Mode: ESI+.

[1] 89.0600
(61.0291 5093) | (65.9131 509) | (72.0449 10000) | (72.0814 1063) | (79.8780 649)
Composition C4H9O2+; not identified further. This scan alone may not settle the call. Some main peaks are unassigned, so the spectrum may be mixed. Retention time: 10.1 min.

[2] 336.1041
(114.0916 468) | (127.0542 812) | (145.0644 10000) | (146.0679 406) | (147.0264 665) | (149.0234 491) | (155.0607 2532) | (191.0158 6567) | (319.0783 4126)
Ion formula probably C20H18NO2S+. Retention time: 10.1 min.
Structure candidates for C20H14O2S [M+NH4]+, most likely first: 1-naphthalen-1-ylsulfonylnaphthalene, O=S(=O)(c1cccc2ccccc12)c1cccc2ccccc12 0.21; 2-naphthalen-2-ylsulfonylnaphthalene, O=S(=O)(c1ccc2ccccc2c1)c1ccc2ccccc2c1 0.11; 2-naphthalen-1-ylsulfonylnaphthalene, O=S(=O)(c1ccc2ccccc2c1)c1cccc2ccccc12 0.06; not listed 0.62
Peak assignments: m/z 127.0542 C10H7+; m/z 145.0644 C10H9O+; m/z 147.0264 C9H7S+; m/z 191.0158 C10H7O2S+; m/z 319.0783 C20H15O2S+ (NH3 lost)

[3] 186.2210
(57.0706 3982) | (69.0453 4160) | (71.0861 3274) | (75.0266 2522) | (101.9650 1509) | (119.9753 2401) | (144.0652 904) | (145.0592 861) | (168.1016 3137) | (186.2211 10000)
Composition C12H28N+; not identified further. Retention time: 10.1 min.

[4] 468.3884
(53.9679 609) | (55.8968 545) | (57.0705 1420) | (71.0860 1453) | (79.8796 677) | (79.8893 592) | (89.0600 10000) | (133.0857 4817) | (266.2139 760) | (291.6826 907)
[M+NH4]+ of C24H50O7; a weak lead is Hexaethylene glycol monododecyl ether, CCCCCCCCCCCCOCCOCCOCCOCCOCCOCCO or something close to it. Retention time: 10.1 min.
Structure candidates for C24H50O7 [M+NH4]+, most likely first: Hexaethylene glycol monododecyl ether, CCCCCCCCCCCCOCCOCCOCCOCCOCCOCCO 0.57; not listed 0.43
Peak assignments: m/z 57.0705 C4H9+; m/z 71.0860 C5H11+

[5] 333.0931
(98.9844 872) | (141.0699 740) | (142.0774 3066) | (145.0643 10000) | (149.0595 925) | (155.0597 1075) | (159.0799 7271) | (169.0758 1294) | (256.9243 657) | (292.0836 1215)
Ion formula probably C21H17O2S+. Retention time: 10.1 min.
Peak assignments: m/z 141.0699 C11H9+; m/z 145.0643 C10H9O+; m/z 149.0595 C9H9O2+; m/z 159.0799 C11H11O+

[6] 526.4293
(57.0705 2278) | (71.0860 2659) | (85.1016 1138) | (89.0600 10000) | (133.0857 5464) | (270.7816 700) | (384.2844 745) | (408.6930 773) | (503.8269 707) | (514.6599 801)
[M+NH4]+ of C27H56O8; a weak lead is CCCCCCCCCCCCCOCCOCCOCCOCCOCCOCCOCCO or something close to it. Retention time: 10.1 min.
Structure candidates for C27H56O8 [M+NH4]+, most likely first: CCCCCCCCCCCCCOCCOCCOCCOCCOCCOCCOCCO 0.67; CC(C)CCCCCCCCCCOCCOCCOCCOCCOCCOCCOCCO 0.04; not listed 0.29
Peak assignments: m/z 57.0705 C4H9+; m/z 71.0860 C5H11+; m/z 85.1016 C6H13+

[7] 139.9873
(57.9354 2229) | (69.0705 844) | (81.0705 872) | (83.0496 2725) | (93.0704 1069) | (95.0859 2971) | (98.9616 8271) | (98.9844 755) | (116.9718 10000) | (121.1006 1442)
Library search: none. No formula scored well. Retention time: 10.1 min.

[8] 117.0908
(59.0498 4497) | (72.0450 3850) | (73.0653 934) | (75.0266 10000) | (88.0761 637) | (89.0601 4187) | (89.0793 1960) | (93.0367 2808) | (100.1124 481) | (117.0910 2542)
Composition C6H13O2+; not identified further. Possibly formed in the source. Some main peaks are unassigned, so the spectrum may be mixed. Retention time: 10.1 min.

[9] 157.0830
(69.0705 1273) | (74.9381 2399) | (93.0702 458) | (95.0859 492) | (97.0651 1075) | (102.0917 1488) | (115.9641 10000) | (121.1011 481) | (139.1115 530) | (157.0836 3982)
Composition C6H14NaO3+; not identified further. Another ion of the same compound would help confirm this. Some main peaks are unassigned, so the spectrum may be mixed. Retention time: 10.1 min.

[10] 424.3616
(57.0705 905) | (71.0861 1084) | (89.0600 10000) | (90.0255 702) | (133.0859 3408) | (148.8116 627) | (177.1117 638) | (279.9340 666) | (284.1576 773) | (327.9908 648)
[M+NH4]+ of C22H46O6; probably Laureth-5, CCCCCCCCCCCCOCCOCCOCCOCCOCCO or a near isomer. Class: Organooxygen compounds. Retention time: 10.2 min.
Structure candidates for C22H46O6 [M+NH4]+, most likely first: Laureth-5, CCCCCCCCCCCCOCCOCCOCCOCCOCCO 0.70; not listed 0.30
Peak assignments: m/z 57.0705 C4H9+; m/z 71.0861 C5H11+

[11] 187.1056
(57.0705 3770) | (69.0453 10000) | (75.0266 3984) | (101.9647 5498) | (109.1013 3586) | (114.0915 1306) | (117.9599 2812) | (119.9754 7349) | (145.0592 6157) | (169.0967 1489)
Ion formula probably C8H15N2O3+. The call may need more than this one scan. Retention time: 10.2 min.

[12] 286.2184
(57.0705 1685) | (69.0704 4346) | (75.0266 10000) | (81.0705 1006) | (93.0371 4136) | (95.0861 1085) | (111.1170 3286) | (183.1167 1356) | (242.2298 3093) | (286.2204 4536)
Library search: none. Formula candidates: C16H32NOS+, score 0.74. Top candidate: [M+H]+ of C16H31NOS. If C16H32NOS+: peaks explained: 111.1170 C8H15+, 95.0861 C7H11+, 93.0371 C3H9OS+, 81.0705 C6H9+, 75.0266 C3H7S+, 69.0704 C5H9+, 57.0705 C4H9+. Retention time: 10.2 min.

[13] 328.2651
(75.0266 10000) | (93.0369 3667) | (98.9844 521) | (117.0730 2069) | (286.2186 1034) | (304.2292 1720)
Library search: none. Formula candidates: C19H38NOS+, score 0.32. Mass differences fit C3H6 to 286.2186. Retention time: 10.2 min.

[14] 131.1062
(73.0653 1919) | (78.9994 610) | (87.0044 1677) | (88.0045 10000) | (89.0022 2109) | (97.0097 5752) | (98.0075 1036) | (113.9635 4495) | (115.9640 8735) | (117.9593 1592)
Likely formula C7H14O2 ([M+H]+, ion C7H15O2+). Some main peaks are unassigned, so the spectrum may be mixed. Retention time: 10.2 min.

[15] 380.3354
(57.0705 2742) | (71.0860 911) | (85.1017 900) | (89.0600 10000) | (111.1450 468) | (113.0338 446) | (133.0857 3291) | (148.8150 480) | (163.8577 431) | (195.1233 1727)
[M+NH4]+ of C20H42O5; probably 3,6,9,12-Tetraoxatetracosan-1-ol, CCCCCCCCCCCCOCCOCCOCCOCCO or a near isomer. Retention time: 10.2 min.
Structure candidates for C20H42O5 [M+NH4]+, most likely first: 3,6,9,12-Tetraoxatetracosan-1-ol, CCCCCCCCCCCCOCCOCCOCCOCCO 0.80; 2-[2-[2-[2-(5-methylundecoxy)ethoxy]ethoxy]ethoxy]ethanol, CCCCCCC(C)CCCCOCCOCCOCCOCCO 0.05; not listed 0.15
Peak assignments: m/z 57.0705 C4H9+; m/z 71.0860 C5H11+; m/z 85.1017 C6H13+; m/z 195.1233 C8H19O5+

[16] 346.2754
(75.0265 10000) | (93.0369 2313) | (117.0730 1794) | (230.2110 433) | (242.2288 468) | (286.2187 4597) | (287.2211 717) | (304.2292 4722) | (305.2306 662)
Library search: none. Formula candidates: C19H40NO2S+, score 0.12. Mass differences fit C3H6 to 304.2292. Retention time: 10.2 min.

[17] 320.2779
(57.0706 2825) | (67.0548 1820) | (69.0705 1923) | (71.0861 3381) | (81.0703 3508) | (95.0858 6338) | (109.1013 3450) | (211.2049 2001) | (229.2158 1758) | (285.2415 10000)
Likely formula C17H34O4 ([M+NH4]+, ion C17H38NO4+). Retention time: 10.2 min.
Peak assignments: m/z 57.0706 C4H9+; m/z 67.0548 C5H7+; m/z 69.0705 C5H9+; m/z 71.0861 C5H11+; m/z 81.0703 C6H9+; m/z 95.0858 C7H11+; m/z 109.1013 C8H13+; m/z 211.2049 C14H27O+; m/z 229.2158 C14H29O2+ (C3H9NO2 lost); m/z 285.2415 C17H33O3+ (H2O + NH3 lost)

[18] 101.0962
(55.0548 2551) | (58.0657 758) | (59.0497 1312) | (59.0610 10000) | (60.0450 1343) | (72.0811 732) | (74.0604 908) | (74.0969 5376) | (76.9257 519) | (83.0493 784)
Likely formula C6H12O ([M+H]+, ion C6H13O+). Some main peaks are unassigned, so the spectrum may be mixed. Retention time: 10.3 min.

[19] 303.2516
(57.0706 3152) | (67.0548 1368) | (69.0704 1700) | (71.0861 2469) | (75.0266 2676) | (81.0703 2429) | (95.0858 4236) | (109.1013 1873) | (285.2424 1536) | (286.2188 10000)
Composition C17H35O4+; not identified further. Retention time: 10.3 min.
Peak assignments: m/z 57.0706 C4H9+; m/z 67.0548 C5H7+; m/z 69.0704 C5H9+; m/z 71.0861 C5H11+; m/z 81.0703 C6H9+; m/z 95.0858 C7H11+; m/z 109.1013 C8H13+; m/z 285.2424 C17H33O3+ (H2O lost)

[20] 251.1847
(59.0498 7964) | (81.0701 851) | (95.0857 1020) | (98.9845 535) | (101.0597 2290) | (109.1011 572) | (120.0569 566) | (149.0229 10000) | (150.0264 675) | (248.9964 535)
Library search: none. No formula scored well. Small ions: 109.1011 C8H13+, 95.0857 C7H11+, 81.0701 C6H9+, 59.0498 C3H7O+. Retention time: 10.3 min.

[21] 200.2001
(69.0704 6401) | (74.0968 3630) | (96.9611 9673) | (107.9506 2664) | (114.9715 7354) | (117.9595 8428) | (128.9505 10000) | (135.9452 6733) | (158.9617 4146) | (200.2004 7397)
Likely formula C12H25NO ([M+H]+, ion C12H26NO+). Some main peaks are unassigned, so the spectrum may be mixed. Retention time: 10.3 min.

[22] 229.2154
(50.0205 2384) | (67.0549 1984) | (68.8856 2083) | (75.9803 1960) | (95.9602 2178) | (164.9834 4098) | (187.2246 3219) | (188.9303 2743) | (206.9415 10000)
Likely formula C14H28O2 ([M+H]+, ion C14H29O2+). Retention time: 10.3 min.

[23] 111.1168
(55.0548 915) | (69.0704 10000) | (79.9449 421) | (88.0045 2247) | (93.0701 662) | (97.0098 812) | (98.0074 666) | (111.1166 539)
Composition C8H15+; not identified further. This scan alone may not settle the call. Retention time: 10.3 min.
Peak assignments: m/z 55.0548 C4H7+ (C4H8 lost); m/z 69.0704 C5H9+ (C3H6 lost); m/z 111.1166 C8H15+ precursor

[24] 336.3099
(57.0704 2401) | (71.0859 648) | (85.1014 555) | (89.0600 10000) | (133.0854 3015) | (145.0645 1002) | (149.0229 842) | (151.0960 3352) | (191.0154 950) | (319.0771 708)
[M+NH4]+ of C18H38O4; probably Triethylene Glycol Monododecyl Ether, CCCCCCCCCCCCOCCOCCOCCO or a near isomer. Retention time: 10.3 min.
Structure candidates for C18H38O4 [M+NH4]+, most likely first: Triethylene Glycol Monododecyl Ether, CCCCCCCCCCCCOCCOCCOCCO 0.75; 2-[2-[2-(10-methylundecoxy)ethoxy]ethoxy]ethanol, CC(C)CCCCCCCCCOCCOCCOCCO 0.03; not listed 0.22
Peak assignments: m/z 57.0704 C4H9+; m/z 71.0859 C5H11+; m/z 85.1014 C6H13+; m/z 151.0960 C6H15O4+

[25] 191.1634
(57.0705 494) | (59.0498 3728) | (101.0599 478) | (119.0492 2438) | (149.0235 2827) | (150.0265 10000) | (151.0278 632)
Ion formula probably C10H23O3+. Some main peaks are unassigned, so the spectrum may be mixed. Retention time: 10.3 min.

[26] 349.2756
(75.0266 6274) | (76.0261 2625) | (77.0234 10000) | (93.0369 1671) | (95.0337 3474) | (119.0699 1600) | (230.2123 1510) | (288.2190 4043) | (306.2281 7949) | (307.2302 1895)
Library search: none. No formula scored well. Small ions: 119.0699 C5H11O3+, 77.0234 C2H5O3+. Retention time: 10.3 min.

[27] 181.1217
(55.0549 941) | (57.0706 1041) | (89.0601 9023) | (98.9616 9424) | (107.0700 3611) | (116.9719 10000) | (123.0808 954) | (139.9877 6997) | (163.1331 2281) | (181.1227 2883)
Ion formula probably C11H17O2+. The call may need more than this one scan. Some main peaks are unassigned, so the spectrum may be mixed. Retention time: 10.4 min.

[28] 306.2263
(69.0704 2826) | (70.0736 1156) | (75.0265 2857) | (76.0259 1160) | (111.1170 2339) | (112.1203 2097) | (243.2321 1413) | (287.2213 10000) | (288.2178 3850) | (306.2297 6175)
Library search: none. No formula scored well. Mass differences fit H2O to 288.2178. Small ions: 111.1170 C8H15+, 69.0704 C5H9+. Retention time: 10.4 min.

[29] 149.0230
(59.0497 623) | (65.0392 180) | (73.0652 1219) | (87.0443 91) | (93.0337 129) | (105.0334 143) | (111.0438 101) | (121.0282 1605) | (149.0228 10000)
Composition C8H5O3+; not identified further. Possibly formed in the source. Retention time: 10.4 min.

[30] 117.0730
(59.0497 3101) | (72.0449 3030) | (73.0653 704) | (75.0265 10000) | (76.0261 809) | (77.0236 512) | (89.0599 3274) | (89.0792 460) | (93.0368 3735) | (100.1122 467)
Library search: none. No formula scored well. Mass differences fit C3H6 to 75.0265. Retention time: 10.4 min.

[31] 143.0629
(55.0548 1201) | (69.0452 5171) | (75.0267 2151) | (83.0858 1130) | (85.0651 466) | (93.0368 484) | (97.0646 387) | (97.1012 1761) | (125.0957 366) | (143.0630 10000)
Ion formula probably C6H11N2S+. The call may need more than this one scan. Retention time: 10.4 min.
Structure candidates for C6H10N2S [M+H]+, most likely first: 3-imidazol-1-ylpropane-1-thiol, SCCCn1ccnc1 0.23; not listed 0.77
Peak assignments: m/z 55.0548 C4H7+ (C2H4N2S lost); m/z 69.0452 C3H5N2+ (C3H6S lost); m/z 75.0267 C3H7S+ (C3H4N2 lost); m/z 83.0858 C6H11+ (N2S lost); m/z 143.0630 C6H11N2S+ precursor

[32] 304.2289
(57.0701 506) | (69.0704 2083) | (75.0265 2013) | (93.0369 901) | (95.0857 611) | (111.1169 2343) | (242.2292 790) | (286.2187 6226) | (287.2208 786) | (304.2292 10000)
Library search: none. Formula candidates: C16H34NO2S+, score 0.85. Top candidate: [M+H]+ of C16H33NO2S. If C16H34NO2S+: assigned ions: 286.2187 C16H32NOS+, 111.1169 C8H15+, 95.0857 C7H11+, 93.0369 C3H9OS+, 75.0265 C3H7S+, 69.0704 C5H9+, 57.0701 C4H9+. Mass differences fit H2O to 286.2187. Retention time: 10.4 min.

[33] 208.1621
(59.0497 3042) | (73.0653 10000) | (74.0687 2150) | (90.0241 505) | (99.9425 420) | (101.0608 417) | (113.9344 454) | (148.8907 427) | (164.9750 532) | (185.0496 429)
Likely formula C10H22O4 ([M+H]+, ion C10H23O4+). What was isolated is the M+1 isotope of that ion. Retention time: 10.5 min.

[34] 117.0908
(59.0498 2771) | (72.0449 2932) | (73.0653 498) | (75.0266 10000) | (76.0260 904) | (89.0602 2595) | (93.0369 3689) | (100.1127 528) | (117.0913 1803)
Composition C6H13O2+; not identified further. Possibly formed in the source. Some main peaks are unassigned, so the spectrum may be mixed. Retention time: 10.6 min.

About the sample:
Organisms in the study include: Bacteria, Fungi
Instrument: Q Exactive Plus
Sample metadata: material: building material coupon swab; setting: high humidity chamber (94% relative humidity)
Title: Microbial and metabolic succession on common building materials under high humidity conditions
